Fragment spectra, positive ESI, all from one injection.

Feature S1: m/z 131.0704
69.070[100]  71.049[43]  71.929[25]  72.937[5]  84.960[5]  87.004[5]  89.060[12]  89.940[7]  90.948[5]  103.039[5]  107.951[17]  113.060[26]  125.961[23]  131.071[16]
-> Tentatively Mevalolactone, CC1(O)CCOC(=O)C1 (C6H10O3, [M+H]+). Observed at 257 s.
Chance of each structure for C6H10O3 [M+H]+: Mevalolactone, CC1(O)CCOC(=O)C1 53%; other 47%
Peak assignments: 69.070: C5H9+ (loss of CH2O3); 71.049: C4H7O+ (loss of C2H4O2); 89.060: C4H9O2+ (loss of C2H2O); 103.039: C4H7O3+ (loss of C2H4); 113.060: C6H9O2+ (loss of H2O); 131.071: precursor

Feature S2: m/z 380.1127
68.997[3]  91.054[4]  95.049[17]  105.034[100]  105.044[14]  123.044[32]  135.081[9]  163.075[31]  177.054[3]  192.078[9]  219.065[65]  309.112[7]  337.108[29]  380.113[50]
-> Precursor loses HNCO to 337.108. Ranked ion formulas (unconfirmed): C21H18NO6+ (score 0.78, explains 90%). Assuming C21H18NO6+: main product ions: 337.108 C20H17O5+, 309.112 C19H17O4+, 219.065 C12H11O4+, 163.075 C10H11O2+, 135.081 C9H11O+, 123.044 C7H7O2+, 105.034 C7H5O+, 95.049 C6H7O+. Observed at 1027 s.

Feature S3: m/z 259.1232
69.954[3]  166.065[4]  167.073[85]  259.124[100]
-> Ion C18H15N2+, likely [M+H]+ of C18H14N2; structure open. Observed at 1096 s.
Chance of each structure for C18H14N2 [M+H]+: 4-carbazol-9-ylaniline, Nc1ccc(-n2c3ccccc3c3ccccc32)cc1 28%; 2-(9H-carbazol-4-yl)aniline, Nc1ccccc1-c1cccc2[nH]c3ccccc3c12 9%; other 63%
Peak assignments: 166.065: C12H8N+ (loss of C6H7N); 167.073: C12H9N+•; 259.124: precursor

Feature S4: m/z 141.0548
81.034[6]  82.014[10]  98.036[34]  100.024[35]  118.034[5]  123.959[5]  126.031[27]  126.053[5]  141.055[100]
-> Ion C7H9O3+, likely [M+H]+ of C7H8O3; structure open. Observed at 229 s.
Chance of each structure for C7H8O3 [M+H]+: 3-methoxy-5-methylpyran-4-one, COc1cocc(C)c1=O 13%; 5-methoxy-2-methylpyran-4-one, COc1coc(C)cc1=O 3%; other 84%
Peak assignments: 81.034: C5H5O+ (loss of C2H4O2); 126.031: C6H6O3+•; 141.055: precursor

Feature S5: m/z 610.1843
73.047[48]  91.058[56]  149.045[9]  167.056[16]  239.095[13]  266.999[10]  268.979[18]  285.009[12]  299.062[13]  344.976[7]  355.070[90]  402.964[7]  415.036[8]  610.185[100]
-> Reads as siloxane background ion. Observed at 1119 s.

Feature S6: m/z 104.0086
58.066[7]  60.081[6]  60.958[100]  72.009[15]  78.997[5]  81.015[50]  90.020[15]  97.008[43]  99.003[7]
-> No annotation. Observed at 504 s.

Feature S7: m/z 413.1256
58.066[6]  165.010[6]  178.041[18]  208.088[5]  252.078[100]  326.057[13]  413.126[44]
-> Small ions: 58.066 C3H8N+. Ranked ion formulas (unconfirmed): C18H22N4NaO4S+ (score 0.11, explains 100%). Observed at 299 s.

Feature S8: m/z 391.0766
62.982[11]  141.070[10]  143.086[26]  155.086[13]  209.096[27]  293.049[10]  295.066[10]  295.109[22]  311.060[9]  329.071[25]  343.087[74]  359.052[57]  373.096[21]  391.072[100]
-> Precursor loses CH4O to 359.052. Small ions: 155.086 C12H11+, 143.086 C11H11+, 141.070 C11H9+. Observed at 1017 s.

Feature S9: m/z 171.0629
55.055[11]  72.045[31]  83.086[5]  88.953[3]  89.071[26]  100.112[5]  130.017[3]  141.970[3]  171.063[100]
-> Ion formula probably C6H12NaO4+. Observed at 136 s.

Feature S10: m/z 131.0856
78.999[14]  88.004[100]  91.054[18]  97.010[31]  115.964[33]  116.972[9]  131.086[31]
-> Ion formula probably C10H11+. Much of the strong signal is not assigned to this ion. Observed at 1060 s.

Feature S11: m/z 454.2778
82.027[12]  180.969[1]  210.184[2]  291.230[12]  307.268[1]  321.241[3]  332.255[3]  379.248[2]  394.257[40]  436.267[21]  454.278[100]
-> Tentatively Sphingofungin C, CCCCCCC(O)CCCCCCC=CC(OC(C)=O)C(O)C(O)C(N)C(=O)O or a related isomer (C22H41NO7, [M+Na]+). Observed at 984 s.
Chance of each structure for C22H41NO7 [M+Na]+: Sphingofungin C, CCCCCCC(O)CCCCCCC=CC(OC(C)=O)C(O)C(O)C(N)C(=O)O 39%; 4-acetyloxy-2-amino-3,5,14-trihydroxyicos-6-enoic acid, CCCCCCC(O)CCCCCCC=CC(O)C(OC(C)=O)C(O)C(N)C(=O)O 6%; other 55%
Peak assignments: 82.027: C2H5NNaO+; 291.230: C17H32NaO2+; 321.241: C18H34NaO3+; 379.248: C22H35O5+ (loss of H6NNaO2); 394.257: C20H37NNaO5+ (loss of C2H4O2); 436.267: C22H39NNaO6+ (loss of H2O); 454.278: precursor

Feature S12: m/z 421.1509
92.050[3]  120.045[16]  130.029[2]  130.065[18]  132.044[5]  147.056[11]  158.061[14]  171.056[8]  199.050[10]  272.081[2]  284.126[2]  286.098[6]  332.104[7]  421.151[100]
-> Ion C22H21N4O5+, likely [M+H]+ of C22H20N4O5; structure open. Observed at 933 s.
Chance of each structure for C22H20N4O5 [M+H]+: Fumigatoside F, CC1NC2N(C1=O)c1ccccc1C2(O)CC(C(=O)O)n1cnc2ccccc2c1=O 41%; other 59%
Peak assignments: 92.050: C6H6N+; 120.045: C7H6NO+; 130.065: C9H8N+; 132.044: C8H6NO+; 147.056: C8H7N2O+; 158.061: C10H8NO+; 171.056: C10H7N2O+; 199.050: C11H7N2O2+; 286.098: C18H12N3O+; 332.104: C19H14N3O3+ (loss of C3H7NO2); 421.151: precursor

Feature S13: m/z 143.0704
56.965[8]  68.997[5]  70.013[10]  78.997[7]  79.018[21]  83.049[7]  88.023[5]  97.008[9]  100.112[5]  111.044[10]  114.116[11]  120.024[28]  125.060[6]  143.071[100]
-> Ion C7H11O3+, likely [M+H]+ of C7H10O3; structure open. Observed at 352 s.

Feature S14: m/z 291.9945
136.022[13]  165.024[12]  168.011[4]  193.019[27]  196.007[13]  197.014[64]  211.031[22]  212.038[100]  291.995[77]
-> Precursor loses SO3 to 212.038. Ranked ion formulas (unconfirmed): C9H10NO6S2+ (score 0.79, explains 93%). If right, neutral C9H9NO6S2, [M+H]+. Assuming C9H10NO6S2+: fragment formulas: 212.038 C9H10NO3S+, 196.007 C8H6NO3S+, 136.022 C7H6NS+. Observed at 891 s.

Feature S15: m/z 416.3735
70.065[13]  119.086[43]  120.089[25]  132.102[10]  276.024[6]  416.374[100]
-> Ion formula probably C24H50NO4+. Observed at 1055 s.
Chance of each structure: Dilauroyl peroxide, CCCCCCCCCCCC(=O)OOC(=O)CCCCCCCCCCC as [M+NH4]+ 28%; CCCCCCCCCCCCCCCCCC(=O)OCCN(CCO)CCO as [M+H]+ 3%; other 69%
Peak assignments: 70.065: C4H8N+; 119.086: C9H11+; 132.102: C6H14NO2+; 416.374: precursor

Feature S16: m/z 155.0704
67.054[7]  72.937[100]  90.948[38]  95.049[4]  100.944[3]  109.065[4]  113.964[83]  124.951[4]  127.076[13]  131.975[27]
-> Ion formula C8H11O3+; adduct and structure open. Much of the strong signal is not assigned to this ion. Observed at 327 s.

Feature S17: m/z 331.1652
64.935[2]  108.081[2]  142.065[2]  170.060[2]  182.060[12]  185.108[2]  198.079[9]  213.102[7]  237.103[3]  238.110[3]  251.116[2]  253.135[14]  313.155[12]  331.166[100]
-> Ion C18H23N2O4+, likely [M+H]+ of C18H22N2O4; structure open. Observed at 356 s.
Peak assignments: 108.081: C7H10N+; 142.065: C10H8N+; 170.060: C11H8NO+; 182.060: C12H8NO+; 185.108: C12H13N2+; 198.079: C12H10N2O+•; 213.102: C13H13N2O+; 237.103: C15H13N2O+ (loss of C3H10O3); 238.110: C15H14N2O+•; 251.116: C13H17NO4+•; 253.135: C16H17N2O+ (loss of C2H6O3); 313.155: C18H21N2O3+ (loss of H2O); 331.166: precursor

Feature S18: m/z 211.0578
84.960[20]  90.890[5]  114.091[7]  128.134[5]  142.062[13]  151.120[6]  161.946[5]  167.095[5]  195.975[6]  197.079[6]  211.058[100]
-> Ion formula C8H12NaO5+; adduct and structure open. This ion alone may not settle the call. Observed at 168 s.

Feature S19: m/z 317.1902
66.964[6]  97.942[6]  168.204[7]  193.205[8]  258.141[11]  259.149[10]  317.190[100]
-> Ion formula C23H25O+; adduct and structure open. This scan alone may not settle the call. Observed at 1051 s.

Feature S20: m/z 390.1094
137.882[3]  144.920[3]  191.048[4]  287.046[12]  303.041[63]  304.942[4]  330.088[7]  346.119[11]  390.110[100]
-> Precursor loses CO2 to 346.119, C2H4O2 to 330.088. Ranked ion formulas (unconfirmed): C16H19F3N3O3S+ (score 0.27, explains 78%). Observed at 290 s.

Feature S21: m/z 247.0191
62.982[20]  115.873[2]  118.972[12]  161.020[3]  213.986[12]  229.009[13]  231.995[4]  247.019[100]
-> Reads as inorganic or metal-containing ion. Observed at 213 s.

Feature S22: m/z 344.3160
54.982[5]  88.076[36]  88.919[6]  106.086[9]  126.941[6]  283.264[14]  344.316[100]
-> Tentatively N,N-bis(2-hydroxyethyl)hexadecanamide, CCCCCCCCCCCCCCCC(=O)N(CCO)CCO or a related isomer (C20H41NO3, [M+H]+). Likely class: Fatty Acyls. Observed at 1034 s.
Chance of each structure for C20H41NO3 [M+H]+: N,N-bis(2-hydroxyethyl)hexadecanamide, CCCCCCCCCCCCCCCC(=O)N(CCO)CCO 62%; 2-(2-hydroxyethylamino)ethyl hexadecanoate, CCCCCCCCCCCCCCCC(=O)OCCNCCO (in silico) 4%; other 34%
Peak assignments: 88.076: C4H10NO+; 106.086: C4H12NO2+; 283.264: C18H35O2+ (loss of C2H7NO); 344.316: precursor

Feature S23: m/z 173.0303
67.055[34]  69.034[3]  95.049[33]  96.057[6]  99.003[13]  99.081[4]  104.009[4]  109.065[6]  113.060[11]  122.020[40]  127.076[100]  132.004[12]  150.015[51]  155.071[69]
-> No confident match or formula. Observed at 328 s.

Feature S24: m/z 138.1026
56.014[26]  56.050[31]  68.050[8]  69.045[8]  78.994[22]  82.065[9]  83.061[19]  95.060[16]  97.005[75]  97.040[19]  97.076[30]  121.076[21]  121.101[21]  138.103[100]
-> Ion formula C7H12N3+; adduct and structure open. Observed at 1165 s.

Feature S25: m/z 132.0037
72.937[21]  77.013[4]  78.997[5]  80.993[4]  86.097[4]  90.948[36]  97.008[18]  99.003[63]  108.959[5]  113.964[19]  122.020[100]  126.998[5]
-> Reads as inorganic or metal-containing ion. Observed at 717 s.

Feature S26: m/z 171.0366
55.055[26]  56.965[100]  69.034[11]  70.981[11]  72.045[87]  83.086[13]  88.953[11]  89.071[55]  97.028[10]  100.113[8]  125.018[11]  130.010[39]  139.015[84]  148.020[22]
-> Small ions: 97.028 C5H5O2+, 72.045 C3H6NO+. Observed at 207 s.

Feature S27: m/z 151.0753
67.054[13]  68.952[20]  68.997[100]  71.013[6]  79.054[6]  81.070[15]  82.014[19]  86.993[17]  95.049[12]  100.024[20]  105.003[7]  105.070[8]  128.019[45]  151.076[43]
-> Ion C9H11O2+, likely [M+H]+ of C9H10O2; structure open. Observed at 393 s.
Chance of each structure for C9H10O2 [M+H]+: 3-methyl-7,9-dioxabicyclo[4.3.1]deca-1,3,5-triene, CC1=CC=C2CC(=C1)OCO2 13%; 4-ethenyl-5-methylbenzene-1,3-diol, C=Cc1c(C)cc(O)cc1O 5%; 6-methyl-4-prop-1-enylpyran-2-one, CC=Cc1cc(C)oc(=O)c1 4%; other 78%
Peak assignments: 67.054: C5H7+ (loss of C4H4O2); 68.997: C3HO2+ (loss of C6H10); 71.013: C3H3O2+ (loss of C6H8); 79.054: C6H7+ (loss of C3H4O2); 81.070: C6H9+ (loss of C3H2O2); 95.049: C6H7O+ (loss of C3H4O); 105.070: C8H9+ (loss of CH2O2); 151.076: precursor

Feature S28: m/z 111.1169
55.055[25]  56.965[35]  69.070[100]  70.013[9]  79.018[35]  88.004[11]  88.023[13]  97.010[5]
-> Ion formula probably C8H15+. The call may need more than this one scan. Observed at 529 s.
Peak assignments: 55.055: C4H7+ (loss of C4H8); 69.070: C5H9+ (loss of C3H6)

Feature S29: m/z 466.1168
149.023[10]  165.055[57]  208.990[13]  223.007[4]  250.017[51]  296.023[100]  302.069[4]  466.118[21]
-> Ion C21H24NO9S+, likely [M+H]+ of C21H23NO9S; structure open. Observed at 941 s.
Peak assignments: 149.023: C8H5O3+; 165.055: C9H9O3+; 208.990: C9H5O4S+; 223.007: C10H7O4S+; 250.017: C11H8NO4S+; 296.023: C12H10NO6S+; 466.118: precursor

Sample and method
Organism: Camellia sinensis
Instrument: Thermo Q-Exactive Focus
This injection: material: dark tea leaves
Project: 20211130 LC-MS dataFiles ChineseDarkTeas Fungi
